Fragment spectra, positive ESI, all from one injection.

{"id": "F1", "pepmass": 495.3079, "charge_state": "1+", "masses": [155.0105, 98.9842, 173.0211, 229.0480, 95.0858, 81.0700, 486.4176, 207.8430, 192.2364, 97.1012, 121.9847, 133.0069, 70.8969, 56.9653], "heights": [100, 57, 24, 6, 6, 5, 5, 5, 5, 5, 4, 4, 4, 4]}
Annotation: C24H48O8P+; most likely C24H47O8P as [M+H]+. No structure assigned. Likely class: Glycerophospholipids. Confidence 0.97. Observed at 6.9 min.
Peak formulas, by exact mass: 229.0480: C6H14O7P+; 173.0211: C3H10O6P+; 155.0105: C3H8O5P+; 98.9842: H4O4P+; 97.1012: C7H13+; 95.0858: C7H11+; 81.0700: C6H9+

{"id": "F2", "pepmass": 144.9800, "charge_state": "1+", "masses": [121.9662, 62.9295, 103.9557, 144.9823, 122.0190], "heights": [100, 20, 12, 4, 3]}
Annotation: Likely inorganic or metal-containing ion. A better scan would help confirm this. Confidence 0.78. Observed at 7.0 min.

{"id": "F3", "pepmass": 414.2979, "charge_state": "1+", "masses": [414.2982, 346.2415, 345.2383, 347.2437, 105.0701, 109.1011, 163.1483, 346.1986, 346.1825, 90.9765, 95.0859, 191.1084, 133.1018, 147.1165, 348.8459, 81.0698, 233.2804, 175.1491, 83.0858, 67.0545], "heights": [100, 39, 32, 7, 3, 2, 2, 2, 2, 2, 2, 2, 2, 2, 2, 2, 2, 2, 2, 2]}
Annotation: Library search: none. No formula scored well. Small ions: 163.1483 C12H19+, 109.1011 C8H13+, 105.0701 C8H9+. Observed at 7.0 min.

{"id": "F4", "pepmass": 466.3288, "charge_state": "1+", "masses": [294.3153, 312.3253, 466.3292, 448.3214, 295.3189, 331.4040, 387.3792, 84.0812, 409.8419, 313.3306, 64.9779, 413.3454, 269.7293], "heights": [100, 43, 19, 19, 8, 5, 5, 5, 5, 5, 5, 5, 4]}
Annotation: Probably LPE O-18:1, C23H48NO6P, as [M+H]+. A better scan would help confirm this. Confidence 0.71. Observed at 7.0 min.
Peak formulas, by exact mass: 466.3292: C23H49NO6P+ (precursor); 312.3253: C20H42NO+; 294.3153: C20H40N+; 84.0812: C5H10N+

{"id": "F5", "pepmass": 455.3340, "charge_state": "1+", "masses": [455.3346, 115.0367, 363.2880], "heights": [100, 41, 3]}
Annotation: C24H48NaO6+; most likely C24H48O6 as [M+Na]+. No structure assigned. Confidence 1.00. Observed at 7.0 min.
Peak formulas, by exact mass: 455.3346: C24H48NaO6+ (precursor); 363.2880: C21H40NaO3+ loss of C3H8O3; 115.0367: C3H8NaO3+

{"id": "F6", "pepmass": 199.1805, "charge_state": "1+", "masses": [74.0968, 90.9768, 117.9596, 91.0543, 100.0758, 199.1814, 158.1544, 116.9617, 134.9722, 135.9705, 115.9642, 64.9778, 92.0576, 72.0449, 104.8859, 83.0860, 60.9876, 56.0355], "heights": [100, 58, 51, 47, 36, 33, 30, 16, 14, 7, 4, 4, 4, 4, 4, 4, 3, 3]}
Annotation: Tentative composition C11H23N2O+. Confidence 0.61. Observed at 7.0 min.
Possible structures for C11H22N2O [M+H]+ (probability): 3-cyclohexyl-1,1-diethylurea, CCN(CC)C(=O)NC1CCCCC1 49%; none of these 51%
Peak formulas, by exact mass: 199.1814: C11H23N2O+ (precursor); 158.1544: C9H20NO+ loss of C2H3N; 100.0758: C5H10NO+ loss of C6H13N; 91.0543: C7H7+; 74.0968: C4H12N+

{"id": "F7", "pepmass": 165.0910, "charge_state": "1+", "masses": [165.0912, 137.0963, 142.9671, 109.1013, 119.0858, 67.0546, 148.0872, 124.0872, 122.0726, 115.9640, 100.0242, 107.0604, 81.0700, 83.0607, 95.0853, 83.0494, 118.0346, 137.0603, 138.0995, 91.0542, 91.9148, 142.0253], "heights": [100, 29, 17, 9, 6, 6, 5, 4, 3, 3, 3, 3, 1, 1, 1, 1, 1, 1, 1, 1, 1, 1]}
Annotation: C10H13O2+; most likely C10H12O2 as [M+H]+. No structure assigned. Confidence 0.71. Observed at 7.1 min.
Possible structures for C10H12O2 [M+H]+ (probability): Duroquinone, CC1=C(C)C(=O)C(C)=C(C)C1=O 37%; CC1=C2CCC(C)C=C2OC1=O 4%; none of these 59%
Peak formulas, by exact mass: 165.0912: C10H13O2+ (precursor); 137.0963: C9H13O+ loss of CO; 122.0726: C8H10O+•; 119.0858: C9H11+ loss of CH2O2; 109.1013: C8H13+ loss of C2O2; 67.0546: C5H7+ loss of C5H6O2

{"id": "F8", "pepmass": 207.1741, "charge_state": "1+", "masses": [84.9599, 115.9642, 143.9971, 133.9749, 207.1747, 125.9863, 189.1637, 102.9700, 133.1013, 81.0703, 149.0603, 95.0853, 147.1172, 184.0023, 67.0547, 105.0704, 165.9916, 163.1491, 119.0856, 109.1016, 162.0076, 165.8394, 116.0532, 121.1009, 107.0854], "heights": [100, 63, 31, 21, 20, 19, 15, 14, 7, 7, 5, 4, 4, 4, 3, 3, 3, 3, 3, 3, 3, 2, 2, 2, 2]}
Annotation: Tentative composition C14H23O+. A better scan would help confirm this. Some main peaks are unassigned, so the spectrum may be mixed. Observed at 7.1 min.

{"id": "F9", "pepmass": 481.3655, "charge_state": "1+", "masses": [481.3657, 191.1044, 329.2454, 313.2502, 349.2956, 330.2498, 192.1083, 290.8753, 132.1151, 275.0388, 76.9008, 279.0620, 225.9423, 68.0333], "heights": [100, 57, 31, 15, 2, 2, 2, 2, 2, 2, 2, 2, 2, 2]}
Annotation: C30H50NaO3+; most likely C30H50O3 as [M+Na]+. No structure assigned. Confidence 0.70. Observed at 7.2 min.
Peak formulas, by exact mass: 481.3657: C30H50NaO3+ (precursor); 329.2454: C20H34NaO2+; 313.2502: C20H34NaO+; 191.1044: C10H16NaO2+

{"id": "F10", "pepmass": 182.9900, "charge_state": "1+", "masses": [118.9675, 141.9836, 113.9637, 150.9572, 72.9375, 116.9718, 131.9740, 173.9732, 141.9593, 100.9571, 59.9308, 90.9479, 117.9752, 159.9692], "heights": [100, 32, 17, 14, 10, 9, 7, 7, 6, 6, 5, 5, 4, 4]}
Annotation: Likely inorganic or metal-containing ion. Confidence 0.80. Observed at 7.2 min.

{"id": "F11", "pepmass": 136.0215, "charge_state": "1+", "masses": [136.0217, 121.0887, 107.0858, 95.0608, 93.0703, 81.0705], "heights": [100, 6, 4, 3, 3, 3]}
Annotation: Tentative composition C7H6NS+. Observed at 7.3 min.

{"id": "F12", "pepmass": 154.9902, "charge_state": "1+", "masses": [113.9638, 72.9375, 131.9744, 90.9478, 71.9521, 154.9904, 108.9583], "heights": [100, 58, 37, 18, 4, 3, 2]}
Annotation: Likely inorganic or metal-containing ion. Confidence 0.80. Observed at 7.3 min.

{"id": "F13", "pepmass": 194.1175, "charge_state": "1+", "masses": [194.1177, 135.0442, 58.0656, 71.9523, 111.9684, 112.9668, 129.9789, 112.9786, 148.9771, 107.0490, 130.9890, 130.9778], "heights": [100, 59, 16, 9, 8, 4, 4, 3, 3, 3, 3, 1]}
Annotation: C11H16NO2+; most likely C11H16NO2 as [M]+. No structure assigned. Confidence 0.81. Observed at 7.3 min.
Possible structures for C11H16NO2 [M]+ (probability): (4-carboxyphenyl)methyl-trimethylazanium, C[N+](C)(C)Cc1ccc(C(=O)O)cc1 48%; (3-carboxyphenyl)methyl-trimethylazanium, C[N+](C)(C)Cc1cccc(C(=O)O)c1 3%; none of these 49%
Peak formulas, by exact mass: 194.1177: C11H16NO2+ (precursor); 135.0442: C8H7O2+ loss of C3H9N; 107.0490: C7H7O+ loss of C4H9NO; 58.0656: C3H8N+

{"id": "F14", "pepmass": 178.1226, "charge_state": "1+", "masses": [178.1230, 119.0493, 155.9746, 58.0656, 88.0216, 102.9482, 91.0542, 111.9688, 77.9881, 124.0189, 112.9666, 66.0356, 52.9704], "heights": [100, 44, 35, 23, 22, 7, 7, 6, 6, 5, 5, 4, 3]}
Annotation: Composition C11H16NO+; not identified further. Observed at 7.3 min.

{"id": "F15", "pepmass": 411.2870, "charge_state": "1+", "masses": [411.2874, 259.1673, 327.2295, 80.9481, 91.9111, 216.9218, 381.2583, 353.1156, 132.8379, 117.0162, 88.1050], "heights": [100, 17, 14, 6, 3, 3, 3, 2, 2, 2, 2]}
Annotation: Tentative composition C25H40NaO3+. A better scan would help confirm this. Confidence 0.79. Observed at 7.4 min.
Peak formulas, by exact mass: 411.2874: C25H40NaO3+ (precursor); 327.2295: C20H32NaO2+ loss of C5H8O; 259.1673: C15H24NaO2+

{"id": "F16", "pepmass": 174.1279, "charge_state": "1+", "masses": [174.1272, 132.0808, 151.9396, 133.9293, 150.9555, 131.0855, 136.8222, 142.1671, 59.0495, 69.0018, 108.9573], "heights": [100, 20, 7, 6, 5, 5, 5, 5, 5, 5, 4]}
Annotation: C12H16N+; most likely C12H15N as [M+H]+. No structure assigned. Observed at 7.4 min.

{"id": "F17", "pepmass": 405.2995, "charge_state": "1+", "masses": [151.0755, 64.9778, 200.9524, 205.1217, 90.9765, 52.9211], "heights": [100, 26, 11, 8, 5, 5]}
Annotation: [M+H]+ of C25H40O4; a weak lead is 11'-Carboxy-gamma-chromanol, Cc1c(O)cc2c(c1C)OC(C)(CCCC(C)CCCC(C)CCC(=O)O)CC2 or something close to it. Confidence 0.51. Observed at 7.4 min.
Possible structures for C25H40O4 [M+H]+ (probability): 11'-Carboxy-gamma-chromanol, Cc1c(O)cc2c(c1C)OC(C)(CCCC(C)CCCC(C)CCC(=O)O)CC2 42%; none of these 58%
Peak formulas, by exact mass: 205.1217: C13H17O2+; 151.0755: C9H11O2+

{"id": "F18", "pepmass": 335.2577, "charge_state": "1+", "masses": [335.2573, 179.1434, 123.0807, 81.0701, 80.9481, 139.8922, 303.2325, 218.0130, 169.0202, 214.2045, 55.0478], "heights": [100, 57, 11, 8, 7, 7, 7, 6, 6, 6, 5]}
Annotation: Tentative composition C21H35O3+. Confidence 0.71. Observed at 7.4 min.
Possible structures for C21H34O3 [M+H]+ (probability): COCCCC(OC(C)=O)C1CC2CC1C1C3CC(C(C)C3C)C21 10%; none of these 90%
Peak formulas, by exact mass: 335.2573: C21H35O3+ (precursor); 303.2325: C20H31O2+ loss of CH4O; 179.1434: C12H19O+; 123.0807: C8H11O+; 81.0701: C6H9+

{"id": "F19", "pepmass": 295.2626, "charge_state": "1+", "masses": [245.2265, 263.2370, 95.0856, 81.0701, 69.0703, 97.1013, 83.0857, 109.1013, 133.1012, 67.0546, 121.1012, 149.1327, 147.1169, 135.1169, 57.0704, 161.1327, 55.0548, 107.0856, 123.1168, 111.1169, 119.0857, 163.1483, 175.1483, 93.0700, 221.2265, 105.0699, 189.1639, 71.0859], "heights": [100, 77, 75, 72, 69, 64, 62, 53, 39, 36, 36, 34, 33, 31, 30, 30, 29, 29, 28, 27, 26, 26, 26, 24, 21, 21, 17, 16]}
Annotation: Tentatively the lipid FA 18:1;O methyl ester (C19H36O3, [M+H-H2O]+). Confidence 0.66. Observed at 7.5 min.
Peak formulas, by exact mass: 263.2370: C18H31O+ loss of CH4O; 245.2265: C18H29+ loss of CH6O2; 221.2265: C16H29+ loss of C3H6O2; 163.1483: C12H19+; 161.1327: C12H17+; 149.1327: C11H17+; 147.1169: C11H15+; 135.1169: C10H15+; 133.1012: C10H13+; 123.1168: C9H15+; 121.1012: C9H13+; 119.0857: C9H11+; 111.1169: C8H15+; 109.1013: C8H13+; 107.0856: C8H11+; 105.0699: C8H9+; 97.1013: C7H13+; 95.0856: C7H11+; 93.0700: C7H9+; 83.0857: C6H11+; 81.0701: C6H9+; 71.0859: C5H11+; 69.0703: C5H9+; 67.0546: C5H7+; 57.0704: C4H9+; 55.0548: C4H7+

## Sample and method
Sample origin: Rattus norvegicus
Mass spectrometer: Q Exactive
Preparation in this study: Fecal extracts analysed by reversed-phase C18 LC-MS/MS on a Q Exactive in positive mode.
Treatment: prebiotic diet
Setting: normal light-dark cycle
Material: feces
Study: ONR Primary - Rat - fecal
Tags: ONR, Stool, metabolomics, sleep, GNPS
Accession: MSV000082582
